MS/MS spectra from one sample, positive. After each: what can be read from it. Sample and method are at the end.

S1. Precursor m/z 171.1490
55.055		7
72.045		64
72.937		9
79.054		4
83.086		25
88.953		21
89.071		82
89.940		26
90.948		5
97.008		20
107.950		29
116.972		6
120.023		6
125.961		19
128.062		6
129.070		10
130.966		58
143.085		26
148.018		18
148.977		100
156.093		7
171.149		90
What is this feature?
Ion formula probably C9H19N2O+. It comes off at 245 s.

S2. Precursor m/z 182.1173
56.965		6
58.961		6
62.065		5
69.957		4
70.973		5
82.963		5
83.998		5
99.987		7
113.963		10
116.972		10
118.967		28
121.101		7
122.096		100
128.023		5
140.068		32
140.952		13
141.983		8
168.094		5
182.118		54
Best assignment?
Ion C10H16NO2+, likely [M+H]+ of C10H15NO2; structure open. (p = 0.79). It comes off at 247 s.
Peaks:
  121.101 C9H13+ (CH3NO2 lost)
  122.096 C8H12N+ (C2H4O2 lost)
  182.118 precursor

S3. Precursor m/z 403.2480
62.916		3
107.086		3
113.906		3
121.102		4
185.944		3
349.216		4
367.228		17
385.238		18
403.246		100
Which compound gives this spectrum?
[M+H]+ of C24H34O5; probably Gamabufotalin, CC12CCC(O)CC1CCC1C2C(O)CC2(C)C(c3ccc(=O)oc3)CCC12O or a near isomer. Class: Steroids and steroid derivatives. (p = 0.74). It comes off at 248 s.
Ranked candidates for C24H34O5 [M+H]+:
  Gamabufotalin, CC12CCC(O)CC1CCC1C2C(O)CC2(C)C(c3ccc(=O)oc3)CCC12O: 0.26
  Telocinobufagin, CC12CCC(O)CC1(O)CCC1C2CCC2(C)C(c3ccc(=O)oc3)CCC12O: 0.21
  Bufogenin B, CC12CCC(O)CC1CCC1C2CCC2(C)C(c3ccc(=O)oc3)C(O)CC12O: 0.08
  Dehydrocholic acid, CC(CCC(=O)O)C1CCC2C3C(=O)CC4CC(=O)CCC4(C)C3CC(=O)C12C: 0.08
  12alpha-hydroxybufalin, CC12CCC(O)CC1CCC1C2CC(O)C2(C)C(c3ccc(=O)oc3)CCC12O: 0.06
  not listed: 0.31
Peaks:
  107.086 C8H11+
  121.102 C9H13+
  349.216 C24H29O2+ (3 H2O lost)
  385.238 C24H33O4+ (H2O lost)
  403.246 precursor

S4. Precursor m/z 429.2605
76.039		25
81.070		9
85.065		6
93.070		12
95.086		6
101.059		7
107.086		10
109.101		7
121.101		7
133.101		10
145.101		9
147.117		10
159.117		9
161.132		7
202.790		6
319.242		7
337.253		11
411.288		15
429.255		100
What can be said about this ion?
Fragments with one fitting formula: 161.132 C12H17+, 159.117 C12H15+, 147.117 C11H15+, 145.101 C11H13+, 133.101 C10H13+, 121.101 C9H13+, 109.101 C8H13+, 107.086 C8H11+, 101.059 C5H9O2+, 95.086 C7H11+, 93.070 C7H9+, 85.065 C5H9O+, 81.070 C6H9+, 76.039 C2H6NO2+. It comes off at 250 s.

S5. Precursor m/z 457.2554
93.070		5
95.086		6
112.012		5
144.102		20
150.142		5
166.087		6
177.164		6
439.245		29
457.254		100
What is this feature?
Ion formula probably C25H38NaO6+. (p = 0.63). It comes off at 252 s.
Peaks:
  93.070 C7H9+
  95.086 C7H11+
  177.164 C13H21+
  439.245 C25H36NaO5+ (H2O lost)
  457.254 precursor

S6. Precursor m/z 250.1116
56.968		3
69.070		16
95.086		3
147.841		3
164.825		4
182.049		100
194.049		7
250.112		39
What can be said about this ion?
Tentatively N-(3-methylbut-2-enyl)-2-methylsulfanyl-7H-purin-6-amine, CSc1nc(NCC=C(C)C)c2[nH]cnc2n1 (C11H15N5S, [M+H]+). (p = 0.61). It comes off at 253 s.
Ranked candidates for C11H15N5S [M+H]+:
  N-(3-methylbut-2-enyl)-2-methylsulfanyl-7H-purin-6-amine, CSc1nc(NCC=C(C)C)c2[nH]cnc2n1: 0.61
  not listed: 0.39
Peaks:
  69.070 C5H9+ (C6H7N5S lost)
  182.049 C6H8N5S+ (C5H8 lost)
  194.049 C7H8N5S+ (C4H8 lost)
  250.112 precursor

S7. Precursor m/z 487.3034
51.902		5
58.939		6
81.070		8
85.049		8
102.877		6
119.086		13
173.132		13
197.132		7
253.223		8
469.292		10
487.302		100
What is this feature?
Ion formula probably C27H44NaO6+. Class: Steroids and steroid derivatives. (p = 0.62). It comes off at 255 s.
Ranked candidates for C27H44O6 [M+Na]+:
  Ecdysone, CC(C(O)CCC(C)(C)O)C1CCC2(O)C3=CC(=O)C4CC(O)C(O)CC4(C)C3CCC12C: 0.47
  not listed: 0.53
Peaks:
  81.070 C6H9+
  119.086 C9H11+
  173.132 C13H17+
  197.132 C15H17+
  469.292 C27H42NaO5+ (H2O lost)
  487.302 precursor

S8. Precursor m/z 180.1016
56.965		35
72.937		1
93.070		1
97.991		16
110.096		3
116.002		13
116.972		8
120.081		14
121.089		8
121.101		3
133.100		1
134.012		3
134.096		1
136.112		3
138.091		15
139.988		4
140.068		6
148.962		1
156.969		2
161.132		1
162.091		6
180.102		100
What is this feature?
The ion is C10H14NO2+. It comes off at 257 s.

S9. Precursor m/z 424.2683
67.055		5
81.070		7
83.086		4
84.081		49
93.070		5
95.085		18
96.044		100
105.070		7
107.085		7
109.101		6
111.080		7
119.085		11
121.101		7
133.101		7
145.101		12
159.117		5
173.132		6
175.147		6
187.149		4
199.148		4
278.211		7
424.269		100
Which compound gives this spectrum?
Ion formula probably C23H38NO6+. (p = 0.52). It comes off at 259 s.
Peaks:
  67.055 C5H7+
  81.070 C6H9+
  83.086 C6H11+
  84.081 C5H10N+
  93.070 C7H9+
  95.085 C7H11+
  96.044 C5H6NO+
  105.070 C8H9+
  107.085 C8H11+
  109.101 C8H13+
  111.080 C7H11O+
  119.085 C9H11+
  121.101 C9H13+
  133.101 C10H13+
  145.101 C11H13+
  159.117 C12H15+
  173.132 C13H17+
  175.147 C13H19+
  199.148 C15H19+
  278.211 C17H28NO2+ (C6H10O4 lost)
  424.269 precursor

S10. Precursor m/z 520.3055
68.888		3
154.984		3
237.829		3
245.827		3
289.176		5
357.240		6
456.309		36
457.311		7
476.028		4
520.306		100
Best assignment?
Ion formula probably C27H47NNaO5S+. (p = 0.69). It comes off at 261 s.
Ranked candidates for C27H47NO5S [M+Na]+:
  CC(CCC(=O)NCCS(C)=O)C1CCC2C3C(O)CC4CC(O)CCC4(C)C3CC(O)C12C: 0.10
  not listed: 0.90
Peaks:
  357.240 C21H34NaO3+ (C6H13NO2S lost)
  456.309 C26H43NNaO4+ (CH4OS lost)
  520.306 precursor

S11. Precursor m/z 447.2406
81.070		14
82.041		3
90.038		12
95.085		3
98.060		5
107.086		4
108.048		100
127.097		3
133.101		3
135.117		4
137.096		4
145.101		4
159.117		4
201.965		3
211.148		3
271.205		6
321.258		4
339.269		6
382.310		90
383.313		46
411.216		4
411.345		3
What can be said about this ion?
Fragments with one fitting formula: 98.060 C5H8NO+, 81.070 C6H9+. It comes off at 263 s.

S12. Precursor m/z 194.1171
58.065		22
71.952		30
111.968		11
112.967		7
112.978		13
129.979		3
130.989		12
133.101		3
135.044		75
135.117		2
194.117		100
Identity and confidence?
Ion C11H16NO2+, likely [M]+ of C11H16NO2; structure open. (p = 0.81). It comes off at 266 s.
Ranked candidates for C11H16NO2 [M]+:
  (4-carboxyphenyl)methyl-trimethylazanium, C[N+](C)(C)Cc1ccc(C(=O)O)cc1: 0.48
  (3-carboxyphenyl)methyl-trimethylazanium, C[N+](C)(C)Cc1cccc(C(=O)O)c1: 0.03
  not listed: 0.49
Peaks:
  58.065 C3H8N+ (C8H8O2 lost)
  135.044 C8H7O2+ (C3H9N lost)
  194.117 precursor

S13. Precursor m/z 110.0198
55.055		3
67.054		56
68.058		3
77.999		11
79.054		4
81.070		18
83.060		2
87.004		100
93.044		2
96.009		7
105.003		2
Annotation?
No confident match or formula. It comes off at 268 s.

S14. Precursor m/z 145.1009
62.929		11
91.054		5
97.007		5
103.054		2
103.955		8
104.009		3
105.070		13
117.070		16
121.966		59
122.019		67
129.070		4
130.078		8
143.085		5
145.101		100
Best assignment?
The ion is C11H13+. A better scan would help confirm this. Much of the strong signal is not assigned to this ion. It comes off at 272 s.

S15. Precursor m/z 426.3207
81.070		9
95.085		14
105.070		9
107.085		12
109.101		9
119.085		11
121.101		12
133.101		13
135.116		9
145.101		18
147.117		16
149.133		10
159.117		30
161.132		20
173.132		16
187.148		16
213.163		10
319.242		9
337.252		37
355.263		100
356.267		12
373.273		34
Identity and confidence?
Likely Muricholic acid, CC(CCC(=O)O)C1CCC2C3C(O)C(O)C4CC(O)CCC4(C)C3CCC12C (C24H40O5, [M+NH4]+). Class: Steroids and steroid derivatives. (p = 0.73). It comes off at 272 s.
Ranked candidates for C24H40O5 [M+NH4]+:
  Muricholic acid, CC(CCC(=O)O)C1CCC2C3C(O)C(O)C4CC(O)CCC4(C)C3CCC12C: 0.73
  CC(CCC(=O)O)C1CCC2C3C(O)CC4CC(O)CCC4(C)C3C(O)CC12C: 0.05
  not listed: 0.22
Peaks:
  81.070 C6H9+
  95.085 C7H11+
  105.070 C8H9+
  107.085 C8H11+
  109.101 C8H13+
  119.085 C9H11+
  121.101 C9H13+
  133.101 C10H13+
  135.116 C10H15+
  145.101 C11H13+
  147.117 C11H15+
  149.133 C11H17+
  159.117 C12H15+
  161.132 C12H17+
  173.132 C13H17+
  187.148 C14H19+
  213.163 C16H21+
  337.252 C24H33O+ (H11NO4 lost)
  355.263 C24H35O2+ (H9NO3 lost)
  373.273 C24H37O3+ (2 H2O + NH3 lost)

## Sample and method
Species: Rattus norvegicus
Acquired on: Q Exactive
Method: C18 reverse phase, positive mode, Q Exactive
Extract: 50% MeOH
Material: cecum
Setting: site MI
Title: CMI - SEED - Cecum Metabolomics
